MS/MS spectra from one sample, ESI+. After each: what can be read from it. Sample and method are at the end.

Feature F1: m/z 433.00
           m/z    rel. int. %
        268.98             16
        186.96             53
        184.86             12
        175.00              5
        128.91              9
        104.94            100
Reads as inorganic or metal-containing ion. A better scan would help confirm this. Estimated probability 0.64. Eluted at 5.9 min.

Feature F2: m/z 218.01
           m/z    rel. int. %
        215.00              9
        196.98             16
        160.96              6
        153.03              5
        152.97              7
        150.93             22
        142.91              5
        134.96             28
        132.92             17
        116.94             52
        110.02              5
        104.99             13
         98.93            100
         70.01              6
Reads as inorganic or metal-containing ion. A better scan would help confirm this. Estimated probability 0.69. Eluted at 3.6 min.

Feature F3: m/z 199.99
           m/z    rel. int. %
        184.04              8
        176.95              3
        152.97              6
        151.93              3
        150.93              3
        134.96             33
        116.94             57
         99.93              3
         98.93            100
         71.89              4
Reads as inorganic or metal-containing ion. A better scan would help confirm this. Estimated probability 0.73. Eluted at 1.7 min.

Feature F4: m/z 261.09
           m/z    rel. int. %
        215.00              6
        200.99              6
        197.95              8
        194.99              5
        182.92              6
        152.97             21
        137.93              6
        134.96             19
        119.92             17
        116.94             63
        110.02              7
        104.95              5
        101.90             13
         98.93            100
Reads as inorganic or metal-containing ion. A better scan would help confirm this. Estimated probability 0.76. Eluted at 3.8 min.

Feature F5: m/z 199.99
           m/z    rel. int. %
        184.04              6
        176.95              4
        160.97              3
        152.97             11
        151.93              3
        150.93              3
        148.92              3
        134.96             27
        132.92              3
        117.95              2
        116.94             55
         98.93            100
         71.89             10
Reads as inorganic or metal-containing ion. A better scan would help confirm this. Estimated probability 0.76. Eluted at 1.7 min.

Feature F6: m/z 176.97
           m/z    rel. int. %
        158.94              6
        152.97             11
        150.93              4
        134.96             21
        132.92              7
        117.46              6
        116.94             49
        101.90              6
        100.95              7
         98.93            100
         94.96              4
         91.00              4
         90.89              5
Reads as inorganic or metal-containing ion. A better scan would help confirm this. Estimated probability 0.71. Eluted at 2.1 min.

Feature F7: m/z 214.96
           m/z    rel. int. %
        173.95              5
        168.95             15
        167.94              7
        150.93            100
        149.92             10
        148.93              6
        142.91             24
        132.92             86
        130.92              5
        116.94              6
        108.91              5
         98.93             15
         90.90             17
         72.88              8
Reads as inorganic or metal-containing ion. A better scan would help confirm this. Estimated probability 0.65. Eluted at 2.1 min.

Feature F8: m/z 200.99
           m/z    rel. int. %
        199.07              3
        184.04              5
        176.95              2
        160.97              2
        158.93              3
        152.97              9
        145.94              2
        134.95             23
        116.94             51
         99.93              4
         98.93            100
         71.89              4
Reads as inorganic or metal-containing ion. A better scan would help confirm this. Estimated probability 0.75. Eluted at 1.6 min.

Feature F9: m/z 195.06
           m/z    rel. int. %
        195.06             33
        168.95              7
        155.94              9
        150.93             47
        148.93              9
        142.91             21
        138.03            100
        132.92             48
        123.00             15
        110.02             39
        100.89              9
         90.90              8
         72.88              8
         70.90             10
Tentative composition C11H12ClO+. The call may need more than this one scan. Eluted at 2.8 min.

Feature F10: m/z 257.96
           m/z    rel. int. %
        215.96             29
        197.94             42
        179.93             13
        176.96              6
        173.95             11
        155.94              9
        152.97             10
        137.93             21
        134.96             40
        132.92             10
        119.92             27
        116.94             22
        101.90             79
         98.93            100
Reads as inorganic or metal-containing ion. A better scan would help confirm this. Estimated probability 0.75. Eluted at 4.0 min.

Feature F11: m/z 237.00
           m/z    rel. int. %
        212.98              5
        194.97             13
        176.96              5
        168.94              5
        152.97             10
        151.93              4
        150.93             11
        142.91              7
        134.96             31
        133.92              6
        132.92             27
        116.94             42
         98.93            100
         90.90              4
Reads as inorganic or metal-containing ion. A better scan would help confirm this. Estimated probability 0.52. Eluted at 1.8 min.

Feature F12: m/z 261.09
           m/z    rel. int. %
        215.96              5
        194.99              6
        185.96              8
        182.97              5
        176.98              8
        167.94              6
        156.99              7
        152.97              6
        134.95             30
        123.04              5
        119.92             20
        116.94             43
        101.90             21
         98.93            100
Reads as inorganic or metal-containing ion. A better scan would help confirm this. Estimated probability 0.70. Eluted at 3.9 min.

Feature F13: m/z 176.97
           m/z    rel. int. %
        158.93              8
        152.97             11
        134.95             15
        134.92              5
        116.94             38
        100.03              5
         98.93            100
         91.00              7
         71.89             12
Reads as inorganic or metal-containing ion. A better scan would help confirm this. Estimated probability 0.75. Eluted at 2.4 min.

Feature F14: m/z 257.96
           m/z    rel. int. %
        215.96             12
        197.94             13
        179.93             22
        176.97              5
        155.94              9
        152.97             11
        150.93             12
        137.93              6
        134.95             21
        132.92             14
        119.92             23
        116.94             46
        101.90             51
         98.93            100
Reads as inorganic or metal-containing ion. A better scan would help confirm this. Estimated probability 0.74. Eluted at 3.8 min.

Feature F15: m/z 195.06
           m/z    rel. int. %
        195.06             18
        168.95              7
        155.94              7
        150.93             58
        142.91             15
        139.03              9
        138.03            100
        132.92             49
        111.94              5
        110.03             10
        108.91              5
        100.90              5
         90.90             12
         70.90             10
Tentative composition C11H12ClO+. The call may need more than this one scan. Eluted at 2.5 min.

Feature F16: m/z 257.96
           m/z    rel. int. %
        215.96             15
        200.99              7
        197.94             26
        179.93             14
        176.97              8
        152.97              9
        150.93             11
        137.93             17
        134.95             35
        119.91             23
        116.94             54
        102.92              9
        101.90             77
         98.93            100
Reads as inorganic or metal-containing ion. A better scan would help confirm this. Estimated probability 0.77. Eluted at 3.9 min.

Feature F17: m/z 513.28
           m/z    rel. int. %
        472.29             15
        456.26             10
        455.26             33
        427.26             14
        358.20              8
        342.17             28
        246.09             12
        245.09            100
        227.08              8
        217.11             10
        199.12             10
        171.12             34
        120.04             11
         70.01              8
Tentative composition C26H37N6O5+. The call may need more than this one scan. Eluted at 3.3 min.

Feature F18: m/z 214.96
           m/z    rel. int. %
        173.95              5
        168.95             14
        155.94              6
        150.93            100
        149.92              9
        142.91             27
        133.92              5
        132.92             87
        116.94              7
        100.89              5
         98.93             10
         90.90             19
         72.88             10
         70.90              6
Reads as inorganic or metal-containing ion. A better scan would help confirm this. Estimated probability 0.68. Eluted at 2.1 min.

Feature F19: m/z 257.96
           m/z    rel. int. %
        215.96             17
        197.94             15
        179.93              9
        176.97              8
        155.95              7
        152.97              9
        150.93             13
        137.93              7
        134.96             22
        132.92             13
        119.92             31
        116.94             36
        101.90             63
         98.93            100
Reads as inorganic or metal-containing ion. A better scan would help confirm this. Estimated probability 0.69. Eluted at 4.0 min.

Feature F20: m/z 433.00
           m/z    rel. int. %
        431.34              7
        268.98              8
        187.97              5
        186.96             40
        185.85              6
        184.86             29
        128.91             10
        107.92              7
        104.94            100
Reads as inorganic or metal-containing ion. A better scan would help confirm this. Estimated probability 0.55. Eluted at 6.0 min.

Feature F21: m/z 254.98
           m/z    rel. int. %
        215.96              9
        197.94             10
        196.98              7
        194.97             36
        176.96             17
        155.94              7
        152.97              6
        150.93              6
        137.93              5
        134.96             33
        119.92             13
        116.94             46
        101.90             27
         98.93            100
Reads as inorganic or metal-containing ion. A better scan would help confirm this. Estimated probability 0.66. Eluted at 4.4 min.

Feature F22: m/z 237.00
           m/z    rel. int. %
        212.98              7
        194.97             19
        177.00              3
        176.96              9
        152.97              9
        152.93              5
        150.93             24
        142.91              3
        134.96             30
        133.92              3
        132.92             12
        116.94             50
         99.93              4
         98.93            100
Reads as inorganic or metal-containing ion. A better scan would help confirm this. Estimated probability 0.59. Eluted at 1.7 min.

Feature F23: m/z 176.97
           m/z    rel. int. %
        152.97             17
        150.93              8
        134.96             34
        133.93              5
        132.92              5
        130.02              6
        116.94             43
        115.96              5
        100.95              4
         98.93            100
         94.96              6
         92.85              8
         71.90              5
Reads as inorganic or metal-containing ion. A better scan would help confirm this. Estimated probability 0.74. Eluted at 1.8 min.

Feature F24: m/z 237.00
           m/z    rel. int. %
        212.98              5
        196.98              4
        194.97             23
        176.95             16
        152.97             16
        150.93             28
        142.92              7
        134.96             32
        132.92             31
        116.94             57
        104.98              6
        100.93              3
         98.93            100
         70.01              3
Reads as inorganic or metal-containing ion. A better scan would help confirm this. Estimated probability 0.66. Eluted at 1.8 min.

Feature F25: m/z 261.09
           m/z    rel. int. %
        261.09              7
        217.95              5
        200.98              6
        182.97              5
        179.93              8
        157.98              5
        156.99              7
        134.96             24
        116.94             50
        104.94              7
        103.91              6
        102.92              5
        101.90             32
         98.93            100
Reads as inorganic or metal-containing ion. A better scan would help confirm this. Estimated probability 0.72. Eluted at 3.8 min.

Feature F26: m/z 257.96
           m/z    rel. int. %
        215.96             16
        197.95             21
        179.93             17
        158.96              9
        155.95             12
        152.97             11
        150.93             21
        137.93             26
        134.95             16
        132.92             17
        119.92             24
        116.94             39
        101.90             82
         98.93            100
Reads as inorganic or metal-containing ion. A better scan would help confirm this. Estimated probability 0.70. Eluted at 4.0 min.

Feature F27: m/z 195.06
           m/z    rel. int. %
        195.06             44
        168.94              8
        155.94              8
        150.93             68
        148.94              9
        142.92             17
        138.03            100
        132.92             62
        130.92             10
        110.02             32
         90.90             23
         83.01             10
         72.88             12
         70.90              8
Tentative composition C11H12ClO+. The call may need more than this one scan. Eluted at 2.4 min.

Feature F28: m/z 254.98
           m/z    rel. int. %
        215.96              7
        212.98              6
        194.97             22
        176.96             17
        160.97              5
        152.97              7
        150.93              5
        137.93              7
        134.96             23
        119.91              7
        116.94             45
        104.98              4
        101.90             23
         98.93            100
Reads as inorganic or metal-containing ion. A better scan would help confirm this. Estimated probability 0.73. Eluted at 4.4 min.

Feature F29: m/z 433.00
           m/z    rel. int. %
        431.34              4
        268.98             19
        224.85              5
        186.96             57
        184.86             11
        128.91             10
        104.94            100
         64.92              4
Reads as inorganic or metal-containing ion. A better scan would help confirm this. Estimated probability 0.74. Eluted at 5.9 min.

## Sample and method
Sample origin: Bacteroides thetaiotaomicron
Mass spectrometer: impact HD
Treatment: chemical mixture
Setting: anaerobic
Strain: VPI-5482
Time: 48 h
Extract: 50% methanol-water
Medium: diluted BHI
Project: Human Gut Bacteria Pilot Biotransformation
